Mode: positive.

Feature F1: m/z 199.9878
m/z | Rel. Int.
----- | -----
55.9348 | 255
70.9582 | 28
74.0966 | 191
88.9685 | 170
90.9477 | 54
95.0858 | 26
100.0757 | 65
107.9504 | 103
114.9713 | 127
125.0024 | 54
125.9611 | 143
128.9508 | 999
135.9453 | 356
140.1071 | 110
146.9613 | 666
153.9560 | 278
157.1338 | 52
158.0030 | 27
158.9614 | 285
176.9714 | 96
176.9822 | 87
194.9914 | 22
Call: Likely inorganic or metal-containing ion. tR 36 s.

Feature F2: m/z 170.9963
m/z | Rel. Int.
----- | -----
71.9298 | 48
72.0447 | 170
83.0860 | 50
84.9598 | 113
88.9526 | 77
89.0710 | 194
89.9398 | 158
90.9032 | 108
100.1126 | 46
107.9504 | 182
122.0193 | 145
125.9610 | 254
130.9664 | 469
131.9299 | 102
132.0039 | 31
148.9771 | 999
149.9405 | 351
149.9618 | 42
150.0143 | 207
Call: Likely inorganic or metal-containing ion. tR 38 s.

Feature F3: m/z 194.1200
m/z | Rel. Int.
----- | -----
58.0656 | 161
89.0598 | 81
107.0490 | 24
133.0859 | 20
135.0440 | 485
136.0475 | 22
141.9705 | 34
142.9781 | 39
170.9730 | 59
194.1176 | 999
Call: C11H16NO2+; most likely C11H15NO2 as [M+H]+. No structure assigned. tR 38 s.
Structure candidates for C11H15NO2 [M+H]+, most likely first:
  Butyl 4-aminobenzoate, CCCCOC(=O)c1ccc(N)cc1, p=0.20
  pentyl pyridine-4-carboxylate, CCCCCOC(=O)c1ccncc1, p=0.04
  not listed, p=0.76
Fragment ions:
  58.0656 C3H8N+ (loss of C8H8O2)
  107.0490 C7H7O+ (loss of C4H9NO)
  135.0440 C8H7O2+ (loss of C3H9N)
  194.1176 precursor

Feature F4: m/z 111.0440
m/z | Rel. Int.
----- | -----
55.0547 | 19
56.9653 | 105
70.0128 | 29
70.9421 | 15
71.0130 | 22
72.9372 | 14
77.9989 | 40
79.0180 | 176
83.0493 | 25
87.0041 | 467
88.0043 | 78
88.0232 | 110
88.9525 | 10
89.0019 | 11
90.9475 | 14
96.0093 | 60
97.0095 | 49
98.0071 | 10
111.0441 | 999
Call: Ion formula C6H7O2+; adduct and structure open. This scan alone may not settle the call. tR 37 s.

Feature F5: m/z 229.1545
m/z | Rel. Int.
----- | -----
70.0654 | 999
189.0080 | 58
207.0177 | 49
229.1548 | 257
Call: C11H21N2O3+; most likely C11H20N2O3 as [M+H]+. No structure assigned. Likely class: Carboxylic acids and derivatives. tR 40 s.
Structure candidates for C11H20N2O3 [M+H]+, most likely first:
  Pro-ile, CCC(C)C(NC(=O)C1CCCN1)C(=O)O, p=0.11
  not listed, p=0.89
Fragment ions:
  70.0654 C4H8N+ (loss of C7H13NO3)
  229.1548 precursor

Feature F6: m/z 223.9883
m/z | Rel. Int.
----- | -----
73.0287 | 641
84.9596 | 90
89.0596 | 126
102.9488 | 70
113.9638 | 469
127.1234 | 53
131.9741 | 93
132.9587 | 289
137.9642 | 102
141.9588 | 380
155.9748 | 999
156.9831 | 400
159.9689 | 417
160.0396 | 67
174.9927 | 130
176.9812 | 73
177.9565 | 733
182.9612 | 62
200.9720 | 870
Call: Likely inorganic or metal-containing ion. tR 35 s.

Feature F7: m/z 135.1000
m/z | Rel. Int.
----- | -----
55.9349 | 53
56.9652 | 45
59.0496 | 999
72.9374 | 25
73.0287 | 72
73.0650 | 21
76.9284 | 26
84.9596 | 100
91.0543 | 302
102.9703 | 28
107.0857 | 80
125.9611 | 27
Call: Small ions: 59.0496 C3H7O+. tR 39 s.

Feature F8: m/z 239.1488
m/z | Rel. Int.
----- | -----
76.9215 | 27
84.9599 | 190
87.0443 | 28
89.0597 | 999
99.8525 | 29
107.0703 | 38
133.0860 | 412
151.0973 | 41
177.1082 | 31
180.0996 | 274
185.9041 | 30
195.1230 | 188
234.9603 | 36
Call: [M+H]+ of C10H22O6; probably pentaethylene glycol, OCCOCCOCCOCCOCCO or a near isomer. tR 40 s.
Structure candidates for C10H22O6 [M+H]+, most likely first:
  pentaethylene glycol, OCCOCCOCCOCCOCCO, p=0.43
  not listed, p=0.57
Fragment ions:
  89.0597 C4H9O2+ (loss of C6H14O4)
  133.0860 C6H13O3+ (loss of C4H10O3)
  151.0973 C6H15O4+ (loss of C4H8O2)
  195.1230 C8H19O5+ (loss of C2H4O)

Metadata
Source given for the study: environmental samples
MS platform: Q Exactive
Preparation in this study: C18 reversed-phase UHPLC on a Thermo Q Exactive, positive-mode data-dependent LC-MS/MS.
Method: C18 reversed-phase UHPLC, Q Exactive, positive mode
Data set: EMP 500 Metabolomics
Keywords: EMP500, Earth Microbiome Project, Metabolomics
